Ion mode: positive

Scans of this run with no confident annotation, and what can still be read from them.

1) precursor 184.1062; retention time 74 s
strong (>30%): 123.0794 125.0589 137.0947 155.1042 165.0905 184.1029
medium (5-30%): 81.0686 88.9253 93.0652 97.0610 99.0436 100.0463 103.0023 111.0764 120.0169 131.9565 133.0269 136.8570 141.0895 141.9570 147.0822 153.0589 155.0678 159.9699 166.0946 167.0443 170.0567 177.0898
Fragments with one fitting formula: 125.0589 C7H9O2+, 99.0436 C5H7O2+, 81.0686 C6H9+.

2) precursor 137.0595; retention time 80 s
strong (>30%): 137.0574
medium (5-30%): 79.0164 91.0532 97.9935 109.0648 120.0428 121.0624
Ion C8H9O2+, likely [M+H]+ of C8H8O2; structure open.

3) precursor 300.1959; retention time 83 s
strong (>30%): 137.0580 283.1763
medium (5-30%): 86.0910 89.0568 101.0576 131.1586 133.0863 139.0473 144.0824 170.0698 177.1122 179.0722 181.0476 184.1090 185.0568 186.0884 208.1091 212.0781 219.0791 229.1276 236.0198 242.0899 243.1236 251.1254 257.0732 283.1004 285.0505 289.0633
Ion formula probably C19H26NO2+. Much of the strong signal is not assigned to this ion.

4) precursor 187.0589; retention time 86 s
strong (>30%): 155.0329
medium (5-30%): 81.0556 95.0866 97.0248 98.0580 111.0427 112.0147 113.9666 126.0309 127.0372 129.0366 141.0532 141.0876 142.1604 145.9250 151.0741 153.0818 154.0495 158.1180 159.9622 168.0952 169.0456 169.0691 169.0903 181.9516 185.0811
Neutral losses: CH2O2 to 141.0532, C2H4O2 to 127.0372. Fragments with one fitting formula: 155.0329 C7H7O4+.

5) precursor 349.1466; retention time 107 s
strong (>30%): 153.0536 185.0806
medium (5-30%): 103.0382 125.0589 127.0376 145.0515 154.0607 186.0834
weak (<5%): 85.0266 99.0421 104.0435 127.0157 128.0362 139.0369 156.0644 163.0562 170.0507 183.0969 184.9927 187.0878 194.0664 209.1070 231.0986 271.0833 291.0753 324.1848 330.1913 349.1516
Fragments with one fitting formula: 153.0536 C8H9O3+, 125.0589 C7H9O2+, 103.0382 C4H7O3+.

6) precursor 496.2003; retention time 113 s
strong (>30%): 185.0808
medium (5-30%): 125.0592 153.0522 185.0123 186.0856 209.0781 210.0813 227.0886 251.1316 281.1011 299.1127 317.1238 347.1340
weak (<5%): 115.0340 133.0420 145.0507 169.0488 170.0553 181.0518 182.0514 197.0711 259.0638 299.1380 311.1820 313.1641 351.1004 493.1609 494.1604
The ion is C20H34NO13+. A better scan would help confirm this.

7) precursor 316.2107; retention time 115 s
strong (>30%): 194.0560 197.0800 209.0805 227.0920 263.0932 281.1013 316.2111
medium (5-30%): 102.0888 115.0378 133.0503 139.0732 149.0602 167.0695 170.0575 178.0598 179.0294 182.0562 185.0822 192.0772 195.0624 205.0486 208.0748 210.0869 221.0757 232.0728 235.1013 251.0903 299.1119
Ion formula probably C16H30NO5+. A better scan would help confirm this. Much of the strong signal is not assigned to this ion.

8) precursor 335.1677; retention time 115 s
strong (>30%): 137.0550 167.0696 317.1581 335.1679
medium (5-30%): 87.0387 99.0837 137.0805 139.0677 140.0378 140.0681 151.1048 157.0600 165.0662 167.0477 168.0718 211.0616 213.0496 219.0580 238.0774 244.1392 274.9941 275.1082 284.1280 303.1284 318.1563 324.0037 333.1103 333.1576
Fragments with one fitting formula: 167.0696 C9H11O3+, 157.0600 C6H9N2O3+.

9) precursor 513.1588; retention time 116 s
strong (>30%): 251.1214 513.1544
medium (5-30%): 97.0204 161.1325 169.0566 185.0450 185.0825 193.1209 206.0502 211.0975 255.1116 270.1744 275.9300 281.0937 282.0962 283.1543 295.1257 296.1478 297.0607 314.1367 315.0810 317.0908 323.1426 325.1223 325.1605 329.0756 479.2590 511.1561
The ion is C21H30NaO13+. A better scan would help confirm this.

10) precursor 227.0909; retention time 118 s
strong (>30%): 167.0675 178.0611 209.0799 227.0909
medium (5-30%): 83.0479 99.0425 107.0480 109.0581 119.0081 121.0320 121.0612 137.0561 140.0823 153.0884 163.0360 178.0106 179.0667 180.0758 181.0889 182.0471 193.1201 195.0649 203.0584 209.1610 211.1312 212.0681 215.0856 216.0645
The ion is C11H15O5+.

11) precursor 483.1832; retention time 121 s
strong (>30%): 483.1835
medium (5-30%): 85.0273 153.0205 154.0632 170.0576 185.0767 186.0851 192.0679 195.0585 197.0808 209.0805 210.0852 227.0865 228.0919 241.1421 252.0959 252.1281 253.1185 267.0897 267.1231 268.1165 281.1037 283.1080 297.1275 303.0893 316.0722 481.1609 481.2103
Fragments with one fitting formula: 85.0273 C4H5O2+.

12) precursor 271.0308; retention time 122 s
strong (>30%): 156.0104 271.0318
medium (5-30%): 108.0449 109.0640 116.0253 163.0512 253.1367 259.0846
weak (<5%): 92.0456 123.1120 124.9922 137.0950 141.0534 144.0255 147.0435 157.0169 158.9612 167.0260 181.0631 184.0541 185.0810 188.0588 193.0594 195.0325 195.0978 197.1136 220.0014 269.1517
[M+H]+ of C9H10N4O2S2, probably sulfamethizole, Cc1nnc(NS(=O)(=O)c2ccc(N)cc2)s1. Class: Benzene and substituted derivatives.
Candidates for C9H10N4O2S2 [M+H]+, with the chance of each: sulfamethizole, Cc1nnc(NS(=O)(=O)c2ccc(N)cc2)s1: 0.88; something else: 0.12
Peaks: 109.0640 C7H9O+; 156.0104 C6H6NO2S+ from *S(=O)(=O)c1ccc(N)cc1; 157.0169 C4H5N4OS+; 271.0318 C9H11N4O2S2+ precursor

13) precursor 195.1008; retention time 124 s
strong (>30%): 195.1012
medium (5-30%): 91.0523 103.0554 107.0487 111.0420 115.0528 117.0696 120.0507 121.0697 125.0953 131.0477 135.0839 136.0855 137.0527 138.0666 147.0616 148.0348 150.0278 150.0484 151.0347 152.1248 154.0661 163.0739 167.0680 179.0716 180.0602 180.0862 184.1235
Ion formula probably C11H15O3+.

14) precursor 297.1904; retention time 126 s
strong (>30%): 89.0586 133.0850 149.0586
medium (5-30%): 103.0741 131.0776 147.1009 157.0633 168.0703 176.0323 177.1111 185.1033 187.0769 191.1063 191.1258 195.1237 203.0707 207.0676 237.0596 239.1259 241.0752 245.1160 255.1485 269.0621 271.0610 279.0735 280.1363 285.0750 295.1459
Ion C13H29O7+, likely [M+H]+ of C13H28O7; structure open.
Candidates for C13H28O7 [M+H]+, with the chance of each: hexaethylene glycol monomethyl ether, COCCOCCOCCOCCOCCOCCO: 0.30; CC(O)COCCOCCOCCOCCOCCO: 0.06; OCCOCCOCCCOCCOCCOCCO (in silico): 0.03; something else: 0.61
Peaks: 89.0586 C4H9O2+; 103.0741 C5H11O2+; 147.1009 C7H15O3+; 149.0586 C9H9O2+; 191.1258 C9H19O4+

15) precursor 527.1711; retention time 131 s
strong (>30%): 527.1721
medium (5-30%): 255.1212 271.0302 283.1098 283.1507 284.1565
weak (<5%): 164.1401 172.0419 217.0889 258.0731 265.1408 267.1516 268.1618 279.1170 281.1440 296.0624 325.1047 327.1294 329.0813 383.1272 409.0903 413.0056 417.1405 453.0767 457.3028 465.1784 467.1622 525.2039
Ion formula probably C22H32NaO13+. A better scan would help confirm this.

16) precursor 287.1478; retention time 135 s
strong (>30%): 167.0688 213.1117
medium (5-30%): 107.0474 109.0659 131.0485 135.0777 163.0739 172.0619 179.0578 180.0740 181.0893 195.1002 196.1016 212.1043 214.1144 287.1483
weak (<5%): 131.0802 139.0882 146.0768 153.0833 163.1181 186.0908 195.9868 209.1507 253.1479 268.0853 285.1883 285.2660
Ion formula probably C14H23O6+. A better scan would help confirm this.
Peaks: 107.0474 C7H7O+; 131.0485 C9H7O+; 167.0688 C9H11O3+; 195.1002 C11H15O3+ loss of C3H8O3; 287.1483 C14H23O6+ precursor

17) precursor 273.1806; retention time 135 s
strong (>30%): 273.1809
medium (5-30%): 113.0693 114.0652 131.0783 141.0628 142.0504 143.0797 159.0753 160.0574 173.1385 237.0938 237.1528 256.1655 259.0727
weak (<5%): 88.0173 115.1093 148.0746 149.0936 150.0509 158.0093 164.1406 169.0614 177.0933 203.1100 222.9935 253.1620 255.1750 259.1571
Fragments with one fitting formula: 159.0753 C6H11N2O3+.

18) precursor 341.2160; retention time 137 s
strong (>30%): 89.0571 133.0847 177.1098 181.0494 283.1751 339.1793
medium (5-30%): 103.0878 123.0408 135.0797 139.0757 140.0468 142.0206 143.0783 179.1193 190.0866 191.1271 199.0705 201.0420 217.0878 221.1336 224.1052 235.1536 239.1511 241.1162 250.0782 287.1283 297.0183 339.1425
Ion formula probably C15H33O8+. A better scan would help confirm this.

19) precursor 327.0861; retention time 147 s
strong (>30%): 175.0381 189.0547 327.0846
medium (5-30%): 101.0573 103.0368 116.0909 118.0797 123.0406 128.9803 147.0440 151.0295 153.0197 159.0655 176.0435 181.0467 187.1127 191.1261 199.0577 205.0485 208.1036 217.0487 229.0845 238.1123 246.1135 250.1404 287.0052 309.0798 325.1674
The ion is C18H15O6+.
